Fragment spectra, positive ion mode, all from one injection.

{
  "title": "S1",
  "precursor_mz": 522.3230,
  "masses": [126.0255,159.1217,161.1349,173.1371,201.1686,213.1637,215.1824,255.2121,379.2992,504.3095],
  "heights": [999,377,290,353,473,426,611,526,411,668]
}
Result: Precursor loses H2O to 504.3095. tR 269 s.

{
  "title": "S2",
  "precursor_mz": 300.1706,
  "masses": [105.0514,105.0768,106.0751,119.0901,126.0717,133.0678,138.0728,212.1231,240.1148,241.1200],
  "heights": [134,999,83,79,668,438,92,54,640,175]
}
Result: Ion formula probably C17H22N3O2+. A better scan would help confirm this. tR 232 s.

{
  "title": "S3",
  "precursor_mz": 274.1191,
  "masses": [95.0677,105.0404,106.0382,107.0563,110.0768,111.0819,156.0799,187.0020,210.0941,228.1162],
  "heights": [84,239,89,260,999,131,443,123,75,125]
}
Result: Ion formula probably C14H16N3O3+. A better scan would help confirm this. tR 40 s.

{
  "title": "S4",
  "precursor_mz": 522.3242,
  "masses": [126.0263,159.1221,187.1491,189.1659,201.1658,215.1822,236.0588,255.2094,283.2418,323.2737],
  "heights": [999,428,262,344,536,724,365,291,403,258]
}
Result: Likely formula C29H51NO7S ([M+H-2H2O]+, ion C29H48NO5S+). Likely class: Steroids and steroid derivatives. tR 284 s.
Assigned peaks: 283.2418 C21H31+ | 255.2094 C19H27+ | 236.0588 C8H14NO5S+ | 215.1822 C13H27S+ | 201.1658 C12H25S+ | 189.1659 C11H25S+ | 187.1491 C14H19+
Structure candidates for C29H51NO7S [M+H-2H2O]+, most likely first: CC(CCC(O)C(C)C(=O)NCCS(=O)(=O)O)C1CCC2C3C(O)CC4CC(O)CCC4(C)C3CCC12C (in silico), p=0.11 | something else, p=0.89

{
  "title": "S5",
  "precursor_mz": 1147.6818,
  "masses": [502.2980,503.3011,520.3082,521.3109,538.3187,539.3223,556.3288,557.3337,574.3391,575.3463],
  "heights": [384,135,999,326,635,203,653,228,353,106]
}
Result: The ion is C58H103N2O16S2+. Much of the strong signal is not assigned to this ion. tR 264 s.

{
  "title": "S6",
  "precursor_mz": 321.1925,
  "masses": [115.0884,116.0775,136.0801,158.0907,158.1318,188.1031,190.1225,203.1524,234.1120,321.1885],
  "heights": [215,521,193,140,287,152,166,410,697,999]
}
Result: Likely formula C16H24N4O3 ([M+H]+, ion C16H25N4O3+). A better scan would help confirm this. tR 143 s.
Assigned peaks: 321.1885 precursor | 234.1120 C13H16NO3+ (C3H9N3 lost) | 203.1524 C13H19N2+ | 190.1225 C12H16NO+ | 188.1031 C7H14N3O3+ | 158.0907 C6H12N3O2+

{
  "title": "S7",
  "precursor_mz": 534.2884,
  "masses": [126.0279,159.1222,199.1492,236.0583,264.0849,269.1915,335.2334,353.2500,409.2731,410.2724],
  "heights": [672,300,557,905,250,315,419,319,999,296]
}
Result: Ion formula probably C27H45NNaO6S+. A better scan would help confirm this. tR 315 s.
Assigned peaks: 236.0583 C8H14NO5S+ | 199.1492 C15H19+

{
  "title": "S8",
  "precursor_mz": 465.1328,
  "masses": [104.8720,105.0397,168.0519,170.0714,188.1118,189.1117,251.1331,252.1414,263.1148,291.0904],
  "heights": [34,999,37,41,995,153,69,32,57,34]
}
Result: Ion formula probably C21H30KO7S+. This ion alone may not settle the call. Much of the strong signal is not assigned to this ion. tR 199 s.

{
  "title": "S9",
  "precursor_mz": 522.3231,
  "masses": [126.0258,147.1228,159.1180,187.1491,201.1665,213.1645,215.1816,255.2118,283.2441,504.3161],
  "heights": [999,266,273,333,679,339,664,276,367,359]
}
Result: Ion formula probably C29H48NO5S+. The call may need more than this one scan. tR 285 s.
Assigned peaks: 504.3161 C29H46NO4S+ (H2O lost) | 215.1816 C13H27S+ | 213.1645 C16H21+ | 201.1665 C12H25S+ | 187.1491 C14H19+ | 159.1180 C12H15+

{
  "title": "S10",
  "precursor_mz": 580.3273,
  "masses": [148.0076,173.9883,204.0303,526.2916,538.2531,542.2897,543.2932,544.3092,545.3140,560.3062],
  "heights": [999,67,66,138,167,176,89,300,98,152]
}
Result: Tentatively CC(CCCC(C)C1CCC2C3C(O)CC4CC(O)CCC4(C)C3CC(O)C12C)C(=O)NCCS(=O)(=O)O or a related isomer (C29H51NO7S, [M+Na]+). Likely class: Steroids and steroid derivatives. tR 278 s.
Assigned peaks: 148.0076 C4H6NO3S+
Structure candidates for C29H51NO7S [M+Na]+, most likely first: CC(CCCC(C)C1CCC2C3C(O)CC4CC(O)CCC4(C)C3CC(O)C12C)C(=O)NCCS(=O)(=O)O, p=0.10 | CC(CCCC(C)C1CCC2C3C(O)CC4CC(O)CC(O)C4(C)C3CCC12C)C(=O)NCCS(=O)(=O)O, p=0.05 | something else, p=0.85

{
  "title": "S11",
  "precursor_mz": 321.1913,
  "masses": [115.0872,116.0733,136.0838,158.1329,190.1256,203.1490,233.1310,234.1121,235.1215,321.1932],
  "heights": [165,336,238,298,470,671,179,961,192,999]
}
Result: Likely formula C16H24N4O3 ([M+H]+, ion C16H25N4O3+). tR 145 s.
Assigned peaks: 321.1932 precursor | 234.1121 C13H16NO3+ (C3H9N3 lost) | 203.1490 C8H19N4O2+ | 115.0872 C5H11N2O+

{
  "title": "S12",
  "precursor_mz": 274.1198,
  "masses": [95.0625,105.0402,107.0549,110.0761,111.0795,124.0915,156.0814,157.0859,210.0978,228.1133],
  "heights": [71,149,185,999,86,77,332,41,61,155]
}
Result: Ion formula probably C14H16N3O3+. A better scan would help confirm this. Much of the strong signal is not assigned to this ion. tR 47 s.

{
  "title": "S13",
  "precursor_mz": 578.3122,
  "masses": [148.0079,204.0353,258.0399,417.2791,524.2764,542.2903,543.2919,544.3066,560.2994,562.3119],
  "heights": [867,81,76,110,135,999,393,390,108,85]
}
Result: Likely formula C29H49NO7S ([M+Na]+, ion C29H49NNaO7S+). tR 303 s.

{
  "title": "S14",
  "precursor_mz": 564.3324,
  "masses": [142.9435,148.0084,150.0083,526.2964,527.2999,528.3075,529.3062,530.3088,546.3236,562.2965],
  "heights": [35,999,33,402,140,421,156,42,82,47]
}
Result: Likely formula C29H51NO6S ([M+Na]+, ion C29H51NNaO6S+). Much of the strong signal is not assigned to this ion. tR 321 s.

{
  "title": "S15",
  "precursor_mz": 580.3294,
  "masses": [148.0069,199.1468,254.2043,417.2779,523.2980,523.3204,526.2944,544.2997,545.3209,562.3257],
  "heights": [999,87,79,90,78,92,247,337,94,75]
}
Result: Ion formula probably C29H51NNaO7S+. Likely class: Steroids and steroid derivatives. tR 262 s.
Assigned peaks: 148.0069 C4H6NO3S+

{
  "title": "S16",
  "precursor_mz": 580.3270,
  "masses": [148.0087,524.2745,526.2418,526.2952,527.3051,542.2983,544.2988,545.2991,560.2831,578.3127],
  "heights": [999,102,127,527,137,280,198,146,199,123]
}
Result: The ion is C29H51NNaO7S+. Much of the strong signal is not assigned to this ion. tR 276 s.

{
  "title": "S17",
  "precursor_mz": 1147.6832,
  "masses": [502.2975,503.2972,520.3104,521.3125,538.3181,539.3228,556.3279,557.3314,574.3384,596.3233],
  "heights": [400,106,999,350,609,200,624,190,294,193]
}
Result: Ion formula probably C58H103N2O16S2+. This ion alone may not settle the call. Much of the strong signal is not assigned to this ion. tR 266 s.

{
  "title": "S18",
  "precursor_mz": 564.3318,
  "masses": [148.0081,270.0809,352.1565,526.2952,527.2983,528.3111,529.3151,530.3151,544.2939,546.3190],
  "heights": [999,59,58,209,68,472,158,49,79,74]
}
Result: Likely formula C29H51NO6S ([M+Na]+, ion C29H51NNaO6S+). Much of the strong signal is not assigned to this ion. tR 313 s.

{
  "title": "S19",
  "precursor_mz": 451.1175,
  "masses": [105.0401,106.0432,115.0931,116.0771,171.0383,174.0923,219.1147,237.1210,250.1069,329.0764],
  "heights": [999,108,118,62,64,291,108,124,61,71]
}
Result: The ion is C19H24NaO11+. This ion alone may not settle the call. Much of the strong signal is not assigned to this ion. tR 189 s.

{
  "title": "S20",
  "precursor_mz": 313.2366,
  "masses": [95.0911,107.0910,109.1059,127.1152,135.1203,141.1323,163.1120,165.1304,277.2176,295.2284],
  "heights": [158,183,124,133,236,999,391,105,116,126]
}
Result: Ion formula probably C18H33O4+. Much of the strong signal is not assigned to this ion. tR 288 s.

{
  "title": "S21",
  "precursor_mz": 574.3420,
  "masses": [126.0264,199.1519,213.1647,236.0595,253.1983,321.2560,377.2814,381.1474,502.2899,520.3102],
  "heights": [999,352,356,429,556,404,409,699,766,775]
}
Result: The ion is C29H52NO8S+. Likely class: Steroids and steroid derivatives. tR 245 s.
Assigned peaks: 520.3102 C29H46NO5S+ (3 H2O lost) | 377.2814 C27H37O+ | 253.1983 C16H29S+ | 236.0595 C8H14NO5S+ | 199.1519 C12H23S+

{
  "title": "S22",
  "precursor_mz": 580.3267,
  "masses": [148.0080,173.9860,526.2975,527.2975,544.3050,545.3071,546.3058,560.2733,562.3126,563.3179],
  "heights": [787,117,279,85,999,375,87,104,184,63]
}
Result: Likely formula C29H51NO7S ([M+Na]+, ion C29H51NNaO7S+). Likely class: Steroids and steroid derivatives. A better scan would help confirm this. tR 284 s.
Assigned peaks: 562.3126 C29H49NNaO6S+ (H2O lost) | 527.2975 C26H48NaO7S+ (C3H3N lost) | 173.9860 C5H4NO4S+
Structure candidates for C29H51NO7S [M+Na]+, most likely first: CC(CCCC(C)C1CCC2C3C(O)CC4CC(O)CCC4(C)C3CC(O)C12C)C(=O)NCCS(=O)(=O)O, p=0.13 | CC(CCCC(C)C1CCC2C3C(O)CC4CC(O)CC(O)C4(C)C3CCC12C)C(=O)NCCS(=O)(=O)O, p=0.04 | something else, p=0.83

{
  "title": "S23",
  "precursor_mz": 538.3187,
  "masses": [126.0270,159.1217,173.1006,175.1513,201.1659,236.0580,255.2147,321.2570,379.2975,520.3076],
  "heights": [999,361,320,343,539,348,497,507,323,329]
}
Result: Precursor loses H2O to 520.3076. tR 304 s.

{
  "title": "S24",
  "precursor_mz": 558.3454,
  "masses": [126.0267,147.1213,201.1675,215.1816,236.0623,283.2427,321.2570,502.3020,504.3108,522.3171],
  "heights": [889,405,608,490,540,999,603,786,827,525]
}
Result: Likely formula C29H51NO7S ([M+H]+, ion C29H52NO7S+). Likely class: Steroids and steroid derivatives. A better scan would help confirm this. tR 308 s.
Assigned peaks: 215.1816 C13H27S+ | 201.1675 C12H25S+ | 147.1213 C8H19S+
Structure candidates for C29H51NO7S [M+H]+, most likely first: CC(CCC(O)C(C)C(=O)NCCS(=O)(=O)O)C1CCC2C3C(O)CC4CC(O)CCC4(C)C3CCC12C (in silico), p=0.15 | something else, p=0.85

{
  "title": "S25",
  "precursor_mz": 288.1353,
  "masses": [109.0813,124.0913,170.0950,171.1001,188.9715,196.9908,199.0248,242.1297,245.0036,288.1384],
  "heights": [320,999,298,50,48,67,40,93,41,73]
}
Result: Ion formula probably C15H18N3O3+. A better scan would help confirm this. Much of the strong signal is not assigned to this ion. tR 50 s.

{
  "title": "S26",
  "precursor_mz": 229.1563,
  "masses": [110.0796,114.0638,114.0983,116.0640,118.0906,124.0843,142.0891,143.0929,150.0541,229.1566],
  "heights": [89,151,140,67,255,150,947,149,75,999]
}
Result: The ion is C11H21N2O3+. A better scan would help confirm this. Much of the strong signal is not assigned to this ion. tR 24 s.

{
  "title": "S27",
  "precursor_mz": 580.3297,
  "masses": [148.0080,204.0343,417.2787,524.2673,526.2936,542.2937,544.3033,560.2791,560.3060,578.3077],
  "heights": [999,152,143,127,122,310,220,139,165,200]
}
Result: Ion formula probably C29H51NNaO7S+. tR 271 s.

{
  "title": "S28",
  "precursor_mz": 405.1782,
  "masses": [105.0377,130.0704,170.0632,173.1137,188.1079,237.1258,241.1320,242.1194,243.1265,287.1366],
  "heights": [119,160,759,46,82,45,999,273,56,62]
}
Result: Ion formula probably C22H26N2NaO4+. A better scan would help confirm this. tR 253 s.
Assigned peaks: 242.1194 C15H16NO2+ | 188.1079 C12H14NO+

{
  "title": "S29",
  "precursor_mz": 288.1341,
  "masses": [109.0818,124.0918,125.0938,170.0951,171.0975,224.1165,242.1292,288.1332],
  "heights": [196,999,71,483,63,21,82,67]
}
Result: The ion is C15H18N3O3+. A better scan would help confirm this. Much of the strong signal is not assigned to this ion. tR 65 s.

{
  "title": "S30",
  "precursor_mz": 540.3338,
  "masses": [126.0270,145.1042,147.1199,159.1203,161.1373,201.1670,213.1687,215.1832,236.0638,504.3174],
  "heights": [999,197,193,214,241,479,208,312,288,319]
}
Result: The ion is C29H50NO6S+. Likely class: Steroids and steroid derivatives. tR 298 s.
Assigned peaks: 504.3174 C29H46NO4S+ (2 H2O lost) | 215.1832 C13H27S+ | 213.1687 C13H25S+ | 201.1670 C12H25S+ | 159.1203 C9H19S+ | 147.1199 C8H19S+ | 145.1042 C8H17S+

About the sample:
Source given for the study: animalia
Instrument: maXis
Preparation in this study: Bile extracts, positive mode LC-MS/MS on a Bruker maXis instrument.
Method: positive mode LC-MS/MS, maXis
Material: bile
Data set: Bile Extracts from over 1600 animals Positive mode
